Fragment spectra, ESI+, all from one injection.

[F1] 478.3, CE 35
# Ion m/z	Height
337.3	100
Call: Best ion formula, uncertain: C23H45NO7P+. This scan alone may not settle the call. Eluted at 2224 s.

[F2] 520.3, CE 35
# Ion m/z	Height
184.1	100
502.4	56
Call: Best ion formula, uncertain: C26H51NO7P+. This scan alone may not settle the call. Eluted at 2325 s.

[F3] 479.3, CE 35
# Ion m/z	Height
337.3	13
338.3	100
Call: Best ion formula, uncertain: C23H45NO7P+. The selected precursor is its M+1 isotope peak. Eluted at 2229 s.

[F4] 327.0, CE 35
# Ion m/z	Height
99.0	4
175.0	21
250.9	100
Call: Reads as inorganic or metal-containing ion. Eluted at 2176 s.

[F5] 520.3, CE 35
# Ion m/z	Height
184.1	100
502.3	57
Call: Best ion formula, uncertain: C26H51NO7P+. This scan alone may not settle the call. Eluted at 2324 s.

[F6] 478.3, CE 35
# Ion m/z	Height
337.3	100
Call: Best ion formula, uncertain: C23H45NO7P+. This scan alone may not settle the call. Eluted at 2221 s.

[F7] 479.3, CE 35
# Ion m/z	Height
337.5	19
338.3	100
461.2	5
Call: Best ion formula, uncertain: C23H45NO7P+. The selected precursor is its M+1 isotope peak. Eluted at 2233 s.

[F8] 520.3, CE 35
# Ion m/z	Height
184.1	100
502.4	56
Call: A weak lead: LPC 18:2, C26H50NO7P, [M+H]+. This scan alone may not settle the call. Eluted at 2326 s.

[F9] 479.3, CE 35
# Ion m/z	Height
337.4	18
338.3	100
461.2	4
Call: A weak lead: LPE 18:2, C23H44NO7P, [M+H]+. The selected precursor is its M+1 isotope peak. Eluted at 2225 s.

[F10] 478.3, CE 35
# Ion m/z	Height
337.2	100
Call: Best ion formula, uncertain: C23H45NO7P+. This scan alone may not settle the call. Eluted at 2222 s.

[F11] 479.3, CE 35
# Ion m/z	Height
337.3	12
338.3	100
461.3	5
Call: A weak lead: LPE 18:2, C23H44NO7P, [M+H]+. The selected precursor is its M+1 isotope peak. Eluted at 2231 s.

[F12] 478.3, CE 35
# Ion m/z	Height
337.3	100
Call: Best ion formula, uncertain: C23H45NO7P+. This scan alone may not settle the call. Eluted at 2230 s.

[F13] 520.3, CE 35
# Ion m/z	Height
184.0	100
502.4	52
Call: Best ion formula, uncertain: C26H51NO7P+. This scan alone may not settle the call. Eluted at 2328 s.

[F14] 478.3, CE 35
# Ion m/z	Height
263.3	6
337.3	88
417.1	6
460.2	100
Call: Best ion formula, uncertain: C23H45NO7P+. Eluted at 2269 s.

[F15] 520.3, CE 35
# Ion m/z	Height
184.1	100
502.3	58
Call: Best ion formula, uncertain: C26H51NO7P+. This scan alone may not settle the call. Eluted at 2322 s.

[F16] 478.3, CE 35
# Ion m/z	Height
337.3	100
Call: Best ion formula, uncertain: C23H45NO7P+. This scan alone may not settle the call. Eluted at 2232 s.

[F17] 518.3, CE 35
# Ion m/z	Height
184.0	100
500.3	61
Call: Best ion formula, uncertain: C26H49NO7P+. This scan alone may not settle the call. Eluted at 2163 s.

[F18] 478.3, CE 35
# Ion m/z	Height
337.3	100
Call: Best ion formula, uncertain: C23H45NO7P+. This scan alone may not settle the call. Eluted at 2225 s.

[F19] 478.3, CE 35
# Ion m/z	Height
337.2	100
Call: Best ion formula, uncertain: C23H45NO7P+. This scan alone may not settle the call. Eluted at 2227 s.

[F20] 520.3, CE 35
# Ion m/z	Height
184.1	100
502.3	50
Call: Ion C26H51NO7P+, likely [M+H]+ of C26H50NO7P; structure open. This scan alone may not settle the call. Eluted at 2321 s.

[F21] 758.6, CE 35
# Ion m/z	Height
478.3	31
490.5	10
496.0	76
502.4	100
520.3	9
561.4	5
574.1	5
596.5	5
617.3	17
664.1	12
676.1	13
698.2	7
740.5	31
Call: Best ion formula, uncertain: C42H81NO8P+. This scan alone may not settle the call. Eluted at 2179 s.

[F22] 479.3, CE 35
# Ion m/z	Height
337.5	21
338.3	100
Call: A weak lead: LPE 18:2, C23H44NO7P, [M+H]+. The selected precursor is its M+1 isotope peak. Eluted at 2226 s.

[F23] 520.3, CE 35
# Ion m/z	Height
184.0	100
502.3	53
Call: Best ion formula, uncertain: C26H51NO7P+. This scan alone may not settle the call. Eluted at 2319 s.

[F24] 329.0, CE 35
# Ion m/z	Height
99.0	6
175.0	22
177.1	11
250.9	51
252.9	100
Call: Reads as inorganic or metal-containing ion. Eluted at 2175 s.

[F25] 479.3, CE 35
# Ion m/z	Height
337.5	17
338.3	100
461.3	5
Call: Best ion formula, uncertain: C23H45NO7P+. The selected precursor is its M+1 isotope peak. Eluted at 2228 s.

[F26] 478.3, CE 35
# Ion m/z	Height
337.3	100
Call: Best ion formula, uncertain: C23H45NO7P+. This scan alone may not settle the call. Eluted at 2233 s.

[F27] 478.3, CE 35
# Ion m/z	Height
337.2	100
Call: Best ion formula, uncertain: C23H45NO7P+. This scan alone may not settle the call. Eluted at 2228 s.

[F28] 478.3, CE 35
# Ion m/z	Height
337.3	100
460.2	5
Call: Best ion formula, uncertain: C23H45NO7P+. This scan alone may not settle the call. Eluted at 2236 s.

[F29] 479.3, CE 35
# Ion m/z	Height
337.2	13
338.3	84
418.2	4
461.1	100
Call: Best ion formula, uncertain: C23H45NO7P+. The selected precursor is its M+1 isotope peak. Eluted at 2268 s.

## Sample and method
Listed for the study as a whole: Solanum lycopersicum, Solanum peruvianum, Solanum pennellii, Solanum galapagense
MS platform: LTQ-FT (Thermo Fisher Scientific)
This injection: organism: Solanum pimpinellifolium; tissue: fruit; cultivar: LA1589
Study: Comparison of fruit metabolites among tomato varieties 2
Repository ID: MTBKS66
